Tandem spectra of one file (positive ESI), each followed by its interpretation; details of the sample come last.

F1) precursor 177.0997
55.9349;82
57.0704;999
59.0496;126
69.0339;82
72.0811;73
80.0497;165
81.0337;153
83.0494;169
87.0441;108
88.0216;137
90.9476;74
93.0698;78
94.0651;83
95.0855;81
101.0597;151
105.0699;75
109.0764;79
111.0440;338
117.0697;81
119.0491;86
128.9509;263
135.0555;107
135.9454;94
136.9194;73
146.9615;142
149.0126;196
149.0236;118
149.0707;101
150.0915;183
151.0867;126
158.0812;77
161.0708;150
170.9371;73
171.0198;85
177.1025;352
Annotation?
Ion formula probably C8H14N2NaO+. Another ion of the same compound would help confirm this. Retention 79 s.

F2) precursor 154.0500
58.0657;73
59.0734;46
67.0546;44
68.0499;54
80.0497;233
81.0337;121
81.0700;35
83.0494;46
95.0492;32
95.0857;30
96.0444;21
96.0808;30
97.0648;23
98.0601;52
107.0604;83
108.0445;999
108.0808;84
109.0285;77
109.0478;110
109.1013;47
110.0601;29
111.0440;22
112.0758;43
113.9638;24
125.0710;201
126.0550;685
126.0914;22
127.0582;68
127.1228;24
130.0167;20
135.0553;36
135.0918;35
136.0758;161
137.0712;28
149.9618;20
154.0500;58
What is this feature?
C7H8NO3+; most likely C7H7NO3 as [M+H]+. No structure assigned. Retention 72 s.
Peak assignments: m/z 154.0500 C7H8NO3+ (precursor) | m/z 126.0550 C6H8NO2+ (loss of CO) | m/z 109.0285 C6H5O2+ (loss of CH3NO) | m/z 108.0445 C6H6NO+ (loss of CH2O2) | m/z 98.0601 C5H8NO+ (loss of C2O2) | m/z 83.0494 C5H7O+ (loss of C2HNO2) | m/z 81.0337 C5H5O+ (loss of C2H3NO2) | m/z 80.0497 C5H6N+ (loss of C2H2O3) | m/z 68.0499 C4H6N+ (loss of C3H2O3) | m/z 67.0546 C5H7+ (loss of C2HNO3)

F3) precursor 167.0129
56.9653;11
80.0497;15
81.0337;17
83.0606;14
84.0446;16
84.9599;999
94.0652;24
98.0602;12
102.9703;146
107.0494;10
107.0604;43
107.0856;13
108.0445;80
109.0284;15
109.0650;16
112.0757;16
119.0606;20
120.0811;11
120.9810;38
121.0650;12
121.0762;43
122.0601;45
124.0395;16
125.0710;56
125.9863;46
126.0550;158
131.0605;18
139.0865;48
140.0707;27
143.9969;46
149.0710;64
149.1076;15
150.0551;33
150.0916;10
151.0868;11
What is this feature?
Likely calcium adduct ion: CaC5H7N2O2+. Retention 75 s.

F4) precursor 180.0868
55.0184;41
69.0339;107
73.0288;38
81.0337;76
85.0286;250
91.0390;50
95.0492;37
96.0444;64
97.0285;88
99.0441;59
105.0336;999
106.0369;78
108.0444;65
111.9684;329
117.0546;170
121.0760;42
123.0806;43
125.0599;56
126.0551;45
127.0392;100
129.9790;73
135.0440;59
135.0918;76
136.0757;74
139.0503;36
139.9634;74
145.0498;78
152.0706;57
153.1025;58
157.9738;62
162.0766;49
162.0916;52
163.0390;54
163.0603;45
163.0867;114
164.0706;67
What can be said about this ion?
C6H14NO5+; most likely C6H10O5 as [M+NH4]+. No structure assigned. Some main peaks are unassigned, so the spectrum may be mixed. Retention 77 s.

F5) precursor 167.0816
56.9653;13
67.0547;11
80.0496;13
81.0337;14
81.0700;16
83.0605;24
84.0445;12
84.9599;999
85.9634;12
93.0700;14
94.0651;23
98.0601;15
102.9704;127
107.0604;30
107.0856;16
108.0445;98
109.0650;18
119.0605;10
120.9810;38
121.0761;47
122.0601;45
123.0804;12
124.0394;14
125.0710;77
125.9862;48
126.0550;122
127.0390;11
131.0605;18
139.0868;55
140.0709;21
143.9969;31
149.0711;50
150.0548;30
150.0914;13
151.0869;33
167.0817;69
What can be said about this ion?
C8H11N2O2+; most likely C8H10N2O2 as [M+H]+. No structure assigned. Some main peaks are unassigned, so the spectrum may be mixed. Retention 73 s.

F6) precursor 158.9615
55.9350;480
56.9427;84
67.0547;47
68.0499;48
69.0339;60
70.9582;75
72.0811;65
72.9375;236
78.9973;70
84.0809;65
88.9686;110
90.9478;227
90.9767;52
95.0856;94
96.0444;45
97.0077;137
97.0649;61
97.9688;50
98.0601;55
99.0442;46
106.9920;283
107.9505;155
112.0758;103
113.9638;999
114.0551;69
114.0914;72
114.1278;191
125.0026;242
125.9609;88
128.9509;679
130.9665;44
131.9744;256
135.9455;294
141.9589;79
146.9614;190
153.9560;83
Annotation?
Likely inorganic or metal-containing ion. Retention 80 s.

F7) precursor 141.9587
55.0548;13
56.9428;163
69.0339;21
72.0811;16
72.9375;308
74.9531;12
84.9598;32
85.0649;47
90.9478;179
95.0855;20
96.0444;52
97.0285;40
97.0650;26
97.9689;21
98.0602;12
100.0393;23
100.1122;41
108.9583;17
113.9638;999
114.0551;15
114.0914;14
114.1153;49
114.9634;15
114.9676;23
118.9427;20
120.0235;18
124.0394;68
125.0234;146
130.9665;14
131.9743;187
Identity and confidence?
Likely inorganic or metal-containing ion. Retention 78 s.

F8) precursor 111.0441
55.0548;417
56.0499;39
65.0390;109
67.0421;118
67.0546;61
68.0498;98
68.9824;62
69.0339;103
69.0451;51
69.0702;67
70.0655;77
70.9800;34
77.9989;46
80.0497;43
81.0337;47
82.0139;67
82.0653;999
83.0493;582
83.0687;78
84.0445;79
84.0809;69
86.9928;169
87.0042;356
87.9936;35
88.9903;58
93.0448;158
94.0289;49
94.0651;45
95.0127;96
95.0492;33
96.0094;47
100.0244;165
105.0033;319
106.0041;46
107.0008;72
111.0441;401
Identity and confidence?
C6H7O2+; most likely C6H6O2 as [M+H]+. No structure assigned. Retention 76 s.

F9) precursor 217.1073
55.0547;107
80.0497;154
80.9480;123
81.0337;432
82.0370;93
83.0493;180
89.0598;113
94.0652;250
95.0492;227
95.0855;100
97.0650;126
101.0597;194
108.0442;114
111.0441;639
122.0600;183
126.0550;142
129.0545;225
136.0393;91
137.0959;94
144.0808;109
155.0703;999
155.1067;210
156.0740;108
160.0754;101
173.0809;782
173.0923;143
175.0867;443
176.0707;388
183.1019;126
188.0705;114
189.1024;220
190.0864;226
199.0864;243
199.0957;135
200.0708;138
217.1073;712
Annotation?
Ion formula probably C10H17O5+. Retention 77 s.
Peak assignments: m/z 217.1073 C10H17O5+ (precursor) | m/z 199.0957 C10H15O4+ (loss of H2O) | m/z 173.0809 C8H13O4+ (loss of C2H4O) | m/z 155.1067 C9H15O2+ (loss of CH2O3) | m/z 155.0703 C8H11O3+ (loss of C2H6O2) | m/z 137.0959 C9H13O+ (loss of CH4O4) | m/z 129.0545 C6H9O3+ (loss of C4H8O2) | m/z 111.0441 C6H7O2+ | m/z 101.0597 C5H9O2+ | m/z 97.0650 C6H9O+ | m/z 95.0855 C7H11+ | m/z 95.0492 C6H7O+ | m/z 89.0598 C4H9O2+ | m/z 83.0493 C5H7O+ | m/z 81.0337 C5H5O+ | m/z 55.0547 C4H7+
Chance of each structure for C10H16O5 [M+H]+: Lactone G (AA-DEG), O=C1CCCCC(=O)OCCOCCO1: 20% | something else: 80%

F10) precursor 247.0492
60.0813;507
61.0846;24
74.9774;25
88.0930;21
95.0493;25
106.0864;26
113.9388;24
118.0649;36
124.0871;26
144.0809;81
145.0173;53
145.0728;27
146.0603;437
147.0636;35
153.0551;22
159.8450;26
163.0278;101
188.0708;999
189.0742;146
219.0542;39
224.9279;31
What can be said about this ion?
Likely metal adduct ion. This scan alone may not settle the call. Retention 69 s.

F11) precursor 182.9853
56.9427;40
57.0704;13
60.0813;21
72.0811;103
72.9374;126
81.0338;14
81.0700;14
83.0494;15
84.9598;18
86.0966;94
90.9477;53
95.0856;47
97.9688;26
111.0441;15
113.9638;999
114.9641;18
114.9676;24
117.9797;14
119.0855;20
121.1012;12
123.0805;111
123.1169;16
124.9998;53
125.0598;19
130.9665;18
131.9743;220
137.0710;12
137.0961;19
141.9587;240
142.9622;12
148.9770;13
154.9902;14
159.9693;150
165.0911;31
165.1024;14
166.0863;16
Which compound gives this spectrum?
Likely inorganic or metal-containing ion. Retention 79 s.

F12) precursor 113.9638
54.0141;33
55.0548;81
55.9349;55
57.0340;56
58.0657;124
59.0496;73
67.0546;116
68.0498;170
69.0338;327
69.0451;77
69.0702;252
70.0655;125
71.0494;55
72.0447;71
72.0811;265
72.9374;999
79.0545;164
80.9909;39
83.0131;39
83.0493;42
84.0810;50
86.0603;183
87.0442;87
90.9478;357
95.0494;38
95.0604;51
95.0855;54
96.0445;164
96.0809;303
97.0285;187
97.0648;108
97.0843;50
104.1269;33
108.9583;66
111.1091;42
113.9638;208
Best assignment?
Likely iron adduct ion: FeC2H4NO+. This scan alone may not settle the call. Retention 83 s.

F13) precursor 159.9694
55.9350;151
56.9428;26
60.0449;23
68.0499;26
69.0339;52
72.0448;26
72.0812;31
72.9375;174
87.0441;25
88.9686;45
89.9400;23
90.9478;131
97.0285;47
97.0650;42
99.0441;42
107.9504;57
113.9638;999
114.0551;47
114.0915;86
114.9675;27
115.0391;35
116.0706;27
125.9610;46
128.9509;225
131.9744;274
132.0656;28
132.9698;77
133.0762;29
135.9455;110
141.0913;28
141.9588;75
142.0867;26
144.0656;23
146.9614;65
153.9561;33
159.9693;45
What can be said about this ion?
Likely inorganic or metal-containing ion. Retention 68 s.

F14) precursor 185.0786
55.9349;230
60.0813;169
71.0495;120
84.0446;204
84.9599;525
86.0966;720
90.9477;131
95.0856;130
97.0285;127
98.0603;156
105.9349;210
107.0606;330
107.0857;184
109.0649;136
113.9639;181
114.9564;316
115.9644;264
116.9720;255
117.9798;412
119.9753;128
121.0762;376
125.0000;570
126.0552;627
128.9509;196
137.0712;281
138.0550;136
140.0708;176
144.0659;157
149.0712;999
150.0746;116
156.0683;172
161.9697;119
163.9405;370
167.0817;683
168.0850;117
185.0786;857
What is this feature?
Low-mass fragments fit 144.0659 C6H10NO3+, 140.0708 C7H10NO2+, 138.0550 C7H8NO2+, 137.0712 C7H9N2O+, 126.0552 C6H8NO2+, 121.0762 C7H9N2+, 107.0606 C6H7N2+, 71.0495 C4H7O+. Retention 68 s.

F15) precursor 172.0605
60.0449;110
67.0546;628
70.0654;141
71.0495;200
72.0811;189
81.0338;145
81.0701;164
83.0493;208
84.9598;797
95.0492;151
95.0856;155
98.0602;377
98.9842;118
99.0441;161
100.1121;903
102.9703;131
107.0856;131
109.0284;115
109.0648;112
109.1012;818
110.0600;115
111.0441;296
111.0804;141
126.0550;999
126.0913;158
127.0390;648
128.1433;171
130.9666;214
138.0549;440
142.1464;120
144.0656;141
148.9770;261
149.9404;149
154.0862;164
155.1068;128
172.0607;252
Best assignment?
The ion is C7H10NO4+. This scan alone may not settle the call. Retention 84 s.

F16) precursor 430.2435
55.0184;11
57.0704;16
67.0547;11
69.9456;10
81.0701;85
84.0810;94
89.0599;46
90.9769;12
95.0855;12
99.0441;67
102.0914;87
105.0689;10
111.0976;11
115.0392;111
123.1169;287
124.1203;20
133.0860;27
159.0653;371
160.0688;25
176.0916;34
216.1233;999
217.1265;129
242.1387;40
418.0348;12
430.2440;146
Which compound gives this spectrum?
Likely COC(=O)CCC(=O)OCCN1C(C)(C)CC(OC(=O)CCC(=O)OC)CC1(C)C (C21H35NO8, [M+H]+). Likely class: Carboxylic acids and derivatives. Retention 80 s.
Peak assignments: m/z 430.2440 C21H36NO8+ (precursor) | m/z 242.1387 C12H20NO4+ | m/z 216.1233 C10H18NO4+ | m/z 159.0653 C7H11O4+ (*CCOC(=O)CCC(=O)OC) | m/z 123.1169 C9H15+ | m/z 115.0392 C5H7O3+ (*C(=O)CCC(=O)OC) | m/z 102.0914 C5H12NO+ | m/z 99.0441 C5H7O2+ | m/z 89.0599 C4H9O2+ (*CCC(=O)OC) | m/z 84.0810 C5H10N+ tetrahydropyridinium (piperidine type) | m/z 81.0701 C6H9+
Chance of each structure for C21H35NO8 [M+H]+: COC(=O)CCC(=O)OCCN1C(C)(C)CC(OC(=O)CCC(=O)OC)CC1(C)C: 78% | something else: 22%

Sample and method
Source: Homo sapiens
Acquired on: Q Exactive
Sample metadata: material: human milk
Keywords: Human milk, Breastmilk
